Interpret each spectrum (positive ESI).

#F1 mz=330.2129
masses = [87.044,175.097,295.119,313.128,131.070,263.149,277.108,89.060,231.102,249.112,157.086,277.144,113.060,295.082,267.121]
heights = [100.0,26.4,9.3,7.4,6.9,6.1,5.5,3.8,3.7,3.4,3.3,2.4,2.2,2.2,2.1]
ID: Best ion formula, uncertain: C13H32NO8+. Another ion of the same compound would help confirm this. Estimated probability 0.78. tR 3.0 min.

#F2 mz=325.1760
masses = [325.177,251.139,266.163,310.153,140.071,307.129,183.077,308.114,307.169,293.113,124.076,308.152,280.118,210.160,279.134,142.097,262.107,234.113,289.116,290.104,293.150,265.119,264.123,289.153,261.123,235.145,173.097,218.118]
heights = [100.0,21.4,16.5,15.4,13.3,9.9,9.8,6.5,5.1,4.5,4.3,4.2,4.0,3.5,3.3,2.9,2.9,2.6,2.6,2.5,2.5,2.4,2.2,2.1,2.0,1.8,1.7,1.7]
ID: Mass differences fit CH4O to 293.150, C2H7N to 280.118, C2H6O to 279.134, C3H9NO2 to 234.113. Best ion formula, uncertain: C16H25N2O5+. Estimated probability 0.69. tR 3.3 min.

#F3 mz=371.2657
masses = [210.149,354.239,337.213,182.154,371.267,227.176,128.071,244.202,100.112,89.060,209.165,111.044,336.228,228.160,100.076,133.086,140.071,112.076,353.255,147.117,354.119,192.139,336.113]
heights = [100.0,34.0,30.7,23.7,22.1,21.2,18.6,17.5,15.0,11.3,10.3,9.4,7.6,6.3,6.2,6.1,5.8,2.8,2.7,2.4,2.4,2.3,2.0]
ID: Mass differences fit NH3 to 354.239. Likely N'-[6-[(6-amino-6-oxohexanoyl)amino]hexyl]hexanediamide, NC(=O)CCCCC(=O)NCCCCCCNC(=O)CCCCC(N)=O (C18H34N4O4, [M+H]+). Estimated probability 0.76. tR 3.3 min.
Structure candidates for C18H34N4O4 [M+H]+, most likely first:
  N'-[6-[(6-amino-6-oxohexanoyl)amino]hexyl]hexanediamide, NC(=O)CCCCC(=O)NCCCCCCNC(=O)CCCCC(N)=O 76%
  not listed 24%

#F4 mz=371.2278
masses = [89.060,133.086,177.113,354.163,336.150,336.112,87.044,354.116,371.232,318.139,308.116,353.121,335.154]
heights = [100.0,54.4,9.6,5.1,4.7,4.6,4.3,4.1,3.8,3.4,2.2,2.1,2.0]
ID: [M+H]+ of C16H34O9; best candidate, uncertain: Octaethylene glycol, OCCOCCOCCOCCOCCOCCOCCOCCO. Estimated probability 0.64. tR 3.4 min.
Structure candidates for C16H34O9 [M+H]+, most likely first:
  Octaethylene glycol, OCCOCCOCCOCCOCCOCCOCCOCCO 64%
  not listed 36%

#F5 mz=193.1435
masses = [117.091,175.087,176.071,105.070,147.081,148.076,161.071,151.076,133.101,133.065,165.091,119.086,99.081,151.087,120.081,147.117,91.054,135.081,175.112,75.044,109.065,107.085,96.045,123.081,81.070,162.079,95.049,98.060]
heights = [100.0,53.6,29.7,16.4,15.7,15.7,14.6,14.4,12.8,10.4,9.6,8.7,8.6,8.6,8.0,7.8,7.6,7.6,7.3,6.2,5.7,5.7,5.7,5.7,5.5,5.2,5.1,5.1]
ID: Likely formula C9H20O4 ([M+H]+, ion C9H21O4+). tR 3.3 min.

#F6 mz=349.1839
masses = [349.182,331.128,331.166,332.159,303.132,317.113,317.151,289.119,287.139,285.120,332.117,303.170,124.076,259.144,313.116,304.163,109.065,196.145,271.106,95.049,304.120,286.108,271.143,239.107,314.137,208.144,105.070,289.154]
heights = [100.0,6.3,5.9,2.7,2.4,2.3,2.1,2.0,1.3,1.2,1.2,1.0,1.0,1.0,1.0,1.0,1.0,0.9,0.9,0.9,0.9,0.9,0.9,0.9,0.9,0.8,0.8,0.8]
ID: The ion is C14H30NaO8+. Another ion of the same compound would help confirm this. tR 3.2 min.

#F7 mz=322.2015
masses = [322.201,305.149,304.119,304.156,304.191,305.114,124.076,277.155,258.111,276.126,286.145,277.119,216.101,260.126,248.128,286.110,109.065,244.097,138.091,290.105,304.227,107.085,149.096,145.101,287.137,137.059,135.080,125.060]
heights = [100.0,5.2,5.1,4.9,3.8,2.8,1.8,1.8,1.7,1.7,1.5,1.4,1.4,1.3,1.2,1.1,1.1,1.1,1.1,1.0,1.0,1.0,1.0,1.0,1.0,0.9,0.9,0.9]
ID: Mass differences fit H2O to 304.191. Best ion formula, uncertain: C18H28NO4+. tR 3.4 min.

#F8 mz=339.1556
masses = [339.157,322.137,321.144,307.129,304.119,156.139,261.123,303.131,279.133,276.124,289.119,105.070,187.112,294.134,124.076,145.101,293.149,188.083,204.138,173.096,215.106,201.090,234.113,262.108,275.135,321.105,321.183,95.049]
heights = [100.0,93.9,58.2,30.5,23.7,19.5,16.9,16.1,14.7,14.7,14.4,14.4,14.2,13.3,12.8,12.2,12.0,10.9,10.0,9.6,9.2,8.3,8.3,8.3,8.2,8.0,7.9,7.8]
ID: Mass differences fit CH4O to 307.129, H2O + NH3 to 304.119, CH3NO to 294.134, CH2O2 to 293.149. The ion is C16H23N2O6+. Estimated probability 0.98. tR 3.3 min.

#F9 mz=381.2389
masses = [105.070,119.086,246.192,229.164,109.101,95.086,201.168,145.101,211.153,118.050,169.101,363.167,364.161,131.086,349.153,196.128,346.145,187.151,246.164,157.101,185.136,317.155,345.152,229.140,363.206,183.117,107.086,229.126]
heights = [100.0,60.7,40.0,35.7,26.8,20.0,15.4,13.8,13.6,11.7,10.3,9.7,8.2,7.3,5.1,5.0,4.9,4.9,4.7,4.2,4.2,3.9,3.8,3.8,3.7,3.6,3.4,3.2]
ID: Best ion formula, uncertain: C20H33N2O5+. Another ion of the same compound would help confirm this. Estimated probability 0.55. tR 3.5 min.

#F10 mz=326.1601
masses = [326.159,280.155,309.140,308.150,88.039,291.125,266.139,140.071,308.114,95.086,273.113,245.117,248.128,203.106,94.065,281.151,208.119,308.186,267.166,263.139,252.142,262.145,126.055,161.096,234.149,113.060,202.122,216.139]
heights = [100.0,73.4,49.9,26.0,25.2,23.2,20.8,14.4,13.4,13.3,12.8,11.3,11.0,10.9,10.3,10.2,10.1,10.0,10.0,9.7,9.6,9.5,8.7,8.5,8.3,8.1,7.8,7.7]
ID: Mass differences fit H2O to 308.150, CH2O2 to 280.155, C2H4O2 to 266.139, CH2O2 + H2O to 262.145. Likely formula C16H23NO6 ([M+H]+, ion C16H24NO6+). Estimated probability 0.82. tR 3.3 min.

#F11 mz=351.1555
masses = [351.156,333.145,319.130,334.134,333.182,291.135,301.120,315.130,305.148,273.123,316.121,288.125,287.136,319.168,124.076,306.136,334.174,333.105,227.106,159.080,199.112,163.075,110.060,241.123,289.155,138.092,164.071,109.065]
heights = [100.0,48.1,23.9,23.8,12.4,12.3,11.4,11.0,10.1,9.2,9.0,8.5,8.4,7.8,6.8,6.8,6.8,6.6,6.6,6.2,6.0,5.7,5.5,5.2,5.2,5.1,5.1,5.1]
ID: Mass differences fit H2O to 333.145, CH4O to 319.130, C2H4O2 to 291.135. Best ion formula, uncertain: C17H23N2O6+. Estimated probability 0.85. tR 3.4 min.

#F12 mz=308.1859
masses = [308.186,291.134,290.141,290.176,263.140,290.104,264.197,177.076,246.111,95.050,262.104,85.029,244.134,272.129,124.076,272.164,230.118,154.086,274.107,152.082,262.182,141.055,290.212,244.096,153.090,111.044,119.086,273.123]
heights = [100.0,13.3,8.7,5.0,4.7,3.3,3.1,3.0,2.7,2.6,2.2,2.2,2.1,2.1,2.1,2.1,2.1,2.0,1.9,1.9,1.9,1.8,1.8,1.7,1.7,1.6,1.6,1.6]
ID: Mass differences fit H2O to 290.176, 2 H2O to 272.164, CO2 to 264.197. Best ion formula, uncertain: C17H26NO4+. tR 3.4 min.

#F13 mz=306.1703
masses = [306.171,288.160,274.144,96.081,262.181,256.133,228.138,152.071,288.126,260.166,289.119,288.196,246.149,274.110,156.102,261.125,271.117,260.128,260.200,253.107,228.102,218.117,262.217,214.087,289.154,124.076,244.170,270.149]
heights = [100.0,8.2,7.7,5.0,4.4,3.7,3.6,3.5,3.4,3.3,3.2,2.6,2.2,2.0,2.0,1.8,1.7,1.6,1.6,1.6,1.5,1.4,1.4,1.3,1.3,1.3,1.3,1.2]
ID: Mass differences fit H2O to 288.160, CH4O to 274.144, CO2 to 262.181, CH2O2 to 260.166. Likely formula C17H23NO4 ([M+H]+, ion C17H24NO4+). Estimated probability 0.82. tR 3.3 min.

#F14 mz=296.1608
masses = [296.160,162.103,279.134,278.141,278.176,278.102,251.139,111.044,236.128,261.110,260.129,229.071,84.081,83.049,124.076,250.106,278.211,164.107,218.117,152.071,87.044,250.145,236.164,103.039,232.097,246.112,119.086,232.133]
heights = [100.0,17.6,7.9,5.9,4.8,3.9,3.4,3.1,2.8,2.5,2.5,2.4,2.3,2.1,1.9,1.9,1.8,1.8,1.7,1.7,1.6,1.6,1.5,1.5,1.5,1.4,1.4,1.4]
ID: Mass differences fit NH3 to 279.134, CH3NO to 251.139. Best ion formula, uncertain: C14H22N3O4+. Another ion of the same compound would help confirm this. Estimated probability 0.62. tR 3.3 min.

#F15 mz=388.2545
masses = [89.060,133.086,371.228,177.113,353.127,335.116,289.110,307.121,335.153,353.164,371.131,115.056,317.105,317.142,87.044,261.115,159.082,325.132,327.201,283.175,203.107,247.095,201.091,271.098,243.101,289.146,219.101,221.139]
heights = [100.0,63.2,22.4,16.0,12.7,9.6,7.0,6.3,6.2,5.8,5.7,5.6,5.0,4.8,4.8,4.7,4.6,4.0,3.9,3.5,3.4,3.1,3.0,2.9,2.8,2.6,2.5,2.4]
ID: Mass differences fit NH3 to 371.228. Likely Octaethylene glycol, OCCOCCOCCOCCOCCOCCOCCOCCO (C16H34O9, [M+NH4]+). Class: Organooxygen compounds. Estimated probability 0.87. tR 3.2 min.
Structure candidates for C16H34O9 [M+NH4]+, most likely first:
  Octaethylene glycol, OCCOCCOCCOCCOCCOCCOCCOCCO 87%
  not listed 13%

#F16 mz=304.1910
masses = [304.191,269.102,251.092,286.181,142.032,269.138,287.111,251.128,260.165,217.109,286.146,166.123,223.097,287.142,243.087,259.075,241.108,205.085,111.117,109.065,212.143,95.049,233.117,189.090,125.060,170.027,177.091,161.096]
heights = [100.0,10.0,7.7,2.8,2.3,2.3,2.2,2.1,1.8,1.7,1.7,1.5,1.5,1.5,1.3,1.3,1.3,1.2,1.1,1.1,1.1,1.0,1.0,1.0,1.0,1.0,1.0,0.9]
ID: Mass differences fit H2O to 286.181. Low-mass fragments fit 166.123 C10H16NO+, 125.060 C7H9O2+, 111.117 C8H15+, 109.065 C7H9O+, 95.049 C6H7O+. Formula: undetermined. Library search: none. tR 3.5 min.

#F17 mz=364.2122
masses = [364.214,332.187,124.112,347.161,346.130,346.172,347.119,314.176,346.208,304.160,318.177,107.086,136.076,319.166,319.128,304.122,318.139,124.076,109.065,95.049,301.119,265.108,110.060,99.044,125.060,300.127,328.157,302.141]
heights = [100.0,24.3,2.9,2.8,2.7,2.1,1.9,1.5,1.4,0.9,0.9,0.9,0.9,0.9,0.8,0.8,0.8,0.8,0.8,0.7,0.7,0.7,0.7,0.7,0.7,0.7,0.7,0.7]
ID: Mass differences fit CH4O to 332.187. Likely formula C20H29NO5 ([M+H]+, ion C20H30NO5+). Estimated probability 0.74. tR 3.3 min.

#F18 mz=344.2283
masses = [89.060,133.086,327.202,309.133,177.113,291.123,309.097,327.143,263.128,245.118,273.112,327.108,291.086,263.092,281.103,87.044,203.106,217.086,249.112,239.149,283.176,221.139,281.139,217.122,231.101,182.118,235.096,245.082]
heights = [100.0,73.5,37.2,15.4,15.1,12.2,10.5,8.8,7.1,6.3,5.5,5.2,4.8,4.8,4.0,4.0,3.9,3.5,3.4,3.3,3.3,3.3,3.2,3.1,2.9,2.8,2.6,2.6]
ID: Mass differences fit NH3 to 327.202. [M+NH4]+ of C14H30O8; probably heptaethylene glycol, OCCOCCOCCOCCOCCOCCOCCO or a near isomer. Estimated probability 0.89. tR 3.3 min.
Structure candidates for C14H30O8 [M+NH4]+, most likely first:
  heptaethylene glycol, OCCOCCOCCOCCOCCOCCOCCO 14%
  not listed 86%

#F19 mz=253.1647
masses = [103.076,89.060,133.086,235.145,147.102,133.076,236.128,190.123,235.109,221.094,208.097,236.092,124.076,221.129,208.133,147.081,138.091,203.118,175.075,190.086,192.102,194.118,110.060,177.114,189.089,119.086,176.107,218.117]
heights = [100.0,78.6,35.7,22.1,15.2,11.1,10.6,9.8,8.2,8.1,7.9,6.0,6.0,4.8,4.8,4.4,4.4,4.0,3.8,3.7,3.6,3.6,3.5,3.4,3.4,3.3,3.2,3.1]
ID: Low-mass fragments fit 147.102 C7H15O3+, 133.086 C6H13O3+, 133.076 C8H9N2+, 124.076 C7H10NO+, 103.076 C5H11O2+, 89.060 C4H9O2+. Candidate ion formulas, none certain: C11H25O6+, score 0.37. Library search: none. tR 3.2 min.

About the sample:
Source given for the study: Ocean Environmental Samples
MS platform: Q Exactive
Method: Q Exactive
Title: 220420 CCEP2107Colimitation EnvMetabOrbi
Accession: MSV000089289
